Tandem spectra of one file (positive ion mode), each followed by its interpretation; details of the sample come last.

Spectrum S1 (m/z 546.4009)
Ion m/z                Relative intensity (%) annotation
85.1019                15                     C6H13+
89.0594                45
93.0711                6
119.0859               8                      C9H11+
121.0653               17                     C8H9O+
133.0858               30
135.1202               5
147.0798               11                     C10H11O+
147.1177               11
165.0918               10
166.0927               10
177.1136               20
184.1143               6
188.1060               15                     C12H14NO+
193.1239               5
221.1525               9                      C14H21O2+
231.2081               6
247.2032               14
248.2107               7
291.2310               20                     C19H31O2+
292.2371               7
311.1734               5
336.2614               5
403.2414               9
411.2752               12
441.3300               7
451.2299               5
471.2933               24
485.3540               7
524.2734               7
529.3719               68                     C29H53O8+
530.3766               27
543.3202               7
544.3493               7
544.3831               5
546.3986               100                    precursor
Assignment: Best ion formula, uncertain: C29H56NO8+. Observed at 6.5 min.

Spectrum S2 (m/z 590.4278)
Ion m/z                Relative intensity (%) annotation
85.1006                5                      C6H13+
87.0421                5
89.0593                29
121.0665               19
124.0802               5
127.1431               4
133.0860               32
147.0826               9
149.0969               3
156.0715               3
165.0859               5
173.0943               3
175.0962               4                      C8H15O4+
177.1125               12
187.1442               5
210.1062               3
221.1332               5                      C17H17+
244.7568               3
247.2071               10
261.2226               5
273.2232               3
287.1461               3
291.2327               21                     C19H31O2+
338.2511               3                      C16H36NO6+
447.2598               3                      C22H39O9+
509.2772               5
521.2358               3
529.3818               5
531.3301               4
573.4042               40
574.4035               13
575.4136               3
587.3163               3
587.4162               4
587.8519               4
590.4251               100                    precursor
Assignment: Composition C31H60NO9+; not identified further. This scan alone may not settle the call. Observed at 6.5 min.

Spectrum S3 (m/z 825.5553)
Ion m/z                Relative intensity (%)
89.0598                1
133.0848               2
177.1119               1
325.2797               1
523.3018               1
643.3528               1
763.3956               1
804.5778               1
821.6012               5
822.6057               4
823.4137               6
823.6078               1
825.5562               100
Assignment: Best ion formula, uncertain: C40H82NaO15+. This ion alone may not settle the call. Observed at 6.6 min.

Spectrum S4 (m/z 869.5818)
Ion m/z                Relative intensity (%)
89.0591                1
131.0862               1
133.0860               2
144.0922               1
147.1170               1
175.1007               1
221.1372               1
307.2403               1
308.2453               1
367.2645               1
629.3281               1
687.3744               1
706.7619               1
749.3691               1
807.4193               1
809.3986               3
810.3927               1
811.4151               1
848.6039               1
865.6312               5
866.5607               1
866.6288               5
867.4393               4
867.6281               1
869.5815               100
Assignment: Best ion formula, uncertain: C42H86NaO16+. This ion alone may not settle the call. Observed at 6.6 min.

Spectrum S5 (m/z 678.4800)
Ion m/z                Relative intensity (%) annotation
85.1031                4
87.0411                4
89.0599                18                     C4H9O2+
103.0390               5                      C4H7O3+
121.0645               4                      C8H9O+
121.1030               4
131.0700               8                      C6H11O3+
133.0860               27
134.0914               7
142.0608               3
147.0770               5
149.0946               5
165.0907               10                     C10H13O2+
177.1118               16
191.1027               3
209.1184               3                      C15H15N+•
221.1429               5
247.2036               17                     C17H27O+
248.2095               4
265.2526               3                      C18H33O+
283.2619               4                      C18H35O2+
291.2309               29                     C19H31O2+
292.2376               5                      C19H32O2+•
309.1859               4                      C21H25O2+
335.2599               3                      C24H33N+•
419.2261               3                      C20H35O9+
451.2252               5
535.3171               5
597.3206               6
661.4568               13
662.4544               6
675.3672               5
675.4651               10
676.3774               3
676.4669               10
678.4785               100                    precursor
Assignment: C35H68NO11+; most likely C35H64O11 as [M+NH4]+. No structure assigned. Observed at 6.5 min.
Ranked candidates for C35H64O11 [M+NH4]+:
- 27% CCCCCCCCCc1ccc(OCCOCCOCCOCCOCCOCCOCCOCCOCCOCCO)cc1
- 16% CCCCCCC(C)(C)c1ccc(OCCOCCOCCOCCOCCOCCOCCOCCOCCOCCO)cc1
- 4% CC(C)CC(C)CC(C)c1ccc(OCCOCCOCCOCCOCCOCCOCCOCCOCCOCCO)cc1
- 53% none of these

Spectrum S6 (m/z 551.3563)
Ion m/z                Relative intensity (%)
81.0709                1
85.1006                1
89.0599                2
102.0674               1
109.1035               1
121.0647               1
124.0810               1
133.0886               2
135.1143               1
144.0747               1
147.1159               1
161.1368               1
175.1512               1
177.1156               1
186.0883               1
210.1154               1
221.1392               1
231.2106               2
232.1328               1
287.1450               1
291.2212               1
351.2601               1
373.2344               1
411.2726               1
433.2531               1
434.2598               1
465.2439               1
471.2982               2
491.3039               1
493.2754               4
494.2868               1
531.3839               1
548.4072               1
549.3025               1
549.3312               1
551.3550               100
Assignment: Best ion formula, uncertain: C31H51O8+. This scan alone may not settle the call. Observed at 6.5 min.

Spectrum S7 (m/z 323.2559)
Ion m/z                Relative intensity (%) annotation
81.0694                5                      C6H9+
83.0846                7                      C6H11+
84.0882                2
91.0530                2
95.0499                2                      C6H7O+
97.0602                6
98.9846                3
107.0836               3
109.1016               3                      C8H13+
111.0827               6
113.1355               2
115.0779               5
116.0816               2
125.0979               3
129.0893               3
139.1096               6                      C7H16NaO+
143.1099               4
149.1293               3
153.1282               3
154.1316               2
157.1255               3
158.1289               2
171.1354               3
194.9553               2
199.1708               4
205.1918               3
213.1884               3
227.2024               2
228.1994               2
247.2424               19                     C18H31+
261.1870               3
265.2529               29                     C18H33O+
279.1728               2
283.2627               30                     C18H35O2+
284.2657               15
323.2554               100                    precursor
Assignment: Best ion formula, uncertain: C18H36NaO3+. Observed at 6.5 min.

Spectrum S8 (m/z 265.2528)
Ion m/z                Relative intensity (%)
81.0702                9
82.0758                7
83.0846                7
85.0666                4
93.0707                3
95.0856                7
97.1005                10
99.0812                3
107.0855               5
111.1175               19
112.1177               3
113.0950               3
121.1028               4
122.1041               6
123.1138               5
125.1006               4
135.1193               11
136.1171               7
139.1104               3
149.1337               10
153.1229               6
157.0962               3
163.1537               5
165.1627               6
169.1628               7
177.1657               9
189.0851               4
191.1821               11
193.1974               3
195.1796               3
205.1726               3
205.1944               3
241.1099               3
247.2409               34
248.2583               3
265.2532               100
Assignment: C18H33O+; most likely C18H34O2 as [M+H-H2O]+. No structure assigned. Observed at 6.5 min.

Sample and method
Organism or sample type: Homo sapiens
MS platform: maXis impact HD
Method: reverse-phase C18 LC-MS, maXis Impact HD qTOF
Material: stool (fecal swab)
Extract: 90% ethanol-water
Project: American Gut Phase 1 - Metabolomics
